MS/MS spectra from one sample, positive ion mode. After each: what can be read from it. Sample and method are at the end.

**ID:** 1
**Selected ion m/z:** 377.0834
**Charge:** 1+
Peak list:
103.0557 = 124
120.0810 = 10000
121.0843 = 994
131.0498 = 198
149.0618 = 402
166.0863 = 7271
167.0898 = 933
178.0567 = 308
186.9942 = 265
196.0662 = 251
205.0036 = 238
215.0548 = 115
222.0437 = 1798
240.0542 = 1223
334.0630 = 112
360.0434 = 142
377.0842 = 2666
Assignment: Fragments with one fitting formula: 120.0810 C8H10N+. Often a marker: 120.0810 (phenylalanine immonium); isomers are possible. Formula candidates: C17H18ClN4O2S+ 0.51. If right, neutral C17H17ClN4O2S, [M+H]+. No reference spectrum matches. RT = 0.6 min

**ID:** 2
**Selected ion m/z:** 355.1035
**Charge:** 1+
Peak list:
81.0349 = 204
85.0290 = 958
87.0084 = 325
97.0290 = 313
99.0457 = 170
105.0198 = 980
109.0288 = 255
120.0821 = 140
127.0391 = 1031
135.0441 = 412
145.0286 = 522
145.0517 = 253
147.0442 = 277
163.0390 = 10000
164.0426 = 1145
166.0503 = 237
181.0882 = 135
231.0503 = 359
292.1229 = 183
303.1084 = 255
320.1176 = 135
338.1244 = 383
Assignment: Tentatively Chlorogenic Acid, O=C(C=Cc1ccc(O)c(O)c1)OC1CC(O)(C(=O)O)CC(O)C1O or a related isomer (C16H18O9, [M+H]+). Class: Cinnamic acids and derivatives. RT = 0.8 min.
Structure candidates for C16H18O9 [M+H]+, most likely first: Chlorogenic Acid, O=C(C=Cc1ccc(O)c(O)c1)OC1CC(O)(C(=O)O)CC(O)C1O 0.44 | 1-Caffeoylquinic acid, O=C(C=Cc1ccc(O)c(O)c1)OC1(C(=O)O)CC(O)C(O)C(O)C1 0.22 | Cryptochlorogenic acid, O=C(C=Cc1ccc(O)c(O)c1)OC1C(O)CC(O)(C(=O)O)CC1O 0.09 | O=C(C=Cc1ccc(O)c(O)c1)C1C(O)C(O)C(O)CC1(O)C(=O)O 0.04 | O=COC1(O)CC(O)C(O)C(OC(=O)C=Cc2ccc(O)c(O)c2)C1 0.04 | other 0.17

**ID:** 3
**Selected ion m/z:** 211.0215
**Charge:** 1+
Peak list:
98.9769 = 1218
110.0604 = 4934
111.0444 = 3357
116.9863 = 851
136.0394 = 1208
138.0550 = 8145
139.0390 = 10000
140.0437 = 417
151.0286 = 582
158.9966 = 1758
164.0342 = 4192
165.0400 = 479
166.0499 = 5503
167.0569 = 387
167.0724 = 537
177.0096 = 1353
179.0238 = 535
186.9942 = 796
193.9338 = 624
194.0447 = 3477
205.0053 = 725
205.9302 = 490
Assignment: Ion formula C7H8NaO6+; adduct and structure open. Another ion of the same compound would help confirm this. Much of the strong signal is not assigned to this ion. RT = 0.7 min

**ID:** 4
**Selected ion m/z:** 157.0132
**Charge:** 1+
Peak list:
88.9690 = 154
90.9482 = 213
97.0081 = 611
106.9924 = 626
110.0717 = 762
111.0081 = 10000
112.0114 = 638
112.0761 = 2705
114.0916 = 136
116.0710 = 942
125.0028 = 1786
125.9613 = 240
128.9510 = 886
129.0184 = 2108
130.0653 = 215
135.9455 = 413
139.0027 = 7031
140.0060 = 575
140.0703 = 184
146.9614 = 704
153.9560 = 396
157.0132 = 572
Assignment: Mass differences fit H2O to 139.0027, CO to 129.0184, CH2O2 to 111.0081. Ion formula C6H5O5+; adduct and structure open. A better scan would help confirm this. RT = 0.7 min.
Structure candidates, most likely first: Citric acid, O=C(O)CC(O)(CC(=O)O)C(=O)O as [M+H-2H2O]+ 0.30 | 2-(2,5-dioxofuran-3-yl)acetic acid, O=C(O)CC1=CC(=O)OC1=O as [M+H]+ 0.15 | 2,6-dioxo-3H-pyran-5-carboxylic acid, O=C1CC=C(C(=O)O)C(=O)O1 as [M+H]+ 0.08 | O=C1C=C(C(=O)O)CC(=O)O1 as [M+H]+ 0.07 | 2-(3-hydroxy-5-oxofuran-2-ylidene)acetic acid, O=C(O)C=C1OC(=O)C=C1O as [M+H]+ 0.03 | other 0.37

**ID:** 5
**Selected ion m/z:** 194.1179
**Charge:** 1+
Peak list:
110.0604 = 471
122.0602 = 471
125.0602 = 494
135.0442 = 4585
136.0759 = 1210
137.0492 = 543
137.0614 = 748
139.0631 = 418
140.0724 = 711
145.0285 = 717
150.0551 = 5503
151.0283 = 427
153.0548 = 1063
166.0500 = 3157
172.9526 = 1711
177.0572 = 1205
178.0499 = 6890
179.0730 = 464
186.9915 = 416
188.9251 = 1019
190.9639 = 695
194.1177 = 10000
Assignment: Mass differences fit C3H9N to 135.0442. Ion formula C11H16NO2+; adduct and structure open. A better scan would help confirm this. RT = 0.7 min

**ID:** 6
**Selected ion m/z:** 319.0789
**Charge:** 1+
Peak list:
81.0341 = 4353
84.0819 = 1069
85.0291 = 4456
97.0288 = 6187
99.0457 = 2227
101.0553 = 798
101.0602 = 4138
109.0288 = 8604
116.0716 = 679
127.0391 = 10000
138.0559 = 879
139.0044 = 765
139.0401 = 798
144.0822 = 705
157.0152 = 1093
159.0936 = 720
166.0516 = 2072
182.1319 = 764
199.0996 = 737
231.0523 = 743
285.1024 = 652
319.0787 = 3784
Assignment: Fragments with one fitting formula: 127.0391 C6H7O3+, 109.0288 C6H5O2+, 97.0288 C5H5O2+, 85.0291 C4H5O2+, 81.0341 C5H5O+. No formula scored well. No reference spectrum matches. RT = 0.7 min

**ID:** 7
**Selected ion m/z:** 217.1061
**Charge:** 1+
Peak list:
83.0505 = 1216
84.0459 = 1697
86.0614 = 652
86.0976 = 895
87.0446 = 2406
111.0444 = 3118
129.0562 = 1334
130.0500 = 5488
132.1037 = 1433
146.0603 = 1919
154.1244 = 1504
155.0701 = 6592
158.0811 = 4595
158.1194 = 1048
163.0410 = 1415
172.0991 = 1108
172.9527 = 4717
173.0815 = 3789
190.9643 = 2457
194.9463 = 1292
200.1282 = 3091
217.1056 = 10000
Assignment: Fragments with one fitting formula: 173.0815 C8H13O4+, 111.0444 C6H7O2+, 87.0446 C4H7O2+. No formula scored well. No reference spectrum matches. RT = 0.6 min

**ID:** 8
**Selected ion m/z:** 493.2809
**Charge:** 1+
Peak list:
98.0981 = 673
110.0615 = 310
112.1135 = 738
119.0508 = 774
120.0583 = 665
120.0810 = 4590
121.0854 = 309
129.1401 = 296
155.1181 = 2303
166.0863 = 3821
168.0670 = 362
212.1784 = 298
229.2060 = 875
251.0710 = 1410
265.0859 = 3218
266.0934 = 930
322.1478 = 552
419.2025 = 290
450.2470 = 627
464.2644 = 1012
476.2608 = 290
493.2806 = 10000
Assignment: Tentative composition C28H37N4O4+. RT = 0.6 min.
Structure candidates for C28H36N4O4 [M+H]+, most likely first: O=C1C2c3cc(ccc3OC2c2ccc(O)cc2)C2CC(O)=NCCCN1CCCCNCCCN2 0.19 | O=C1CC2NCCCNCCCCN(CCCN1)C(=O)C=Cc1ccc(O)c(c1)Oc1ccc2cc1 0.12 | other 0.69

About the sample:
Sample origin: Zea mays
Instrument: Q-Exactive
Method: Q-Exactive LC-MS/MS
Health: healthy
Project: 3D-Maize I
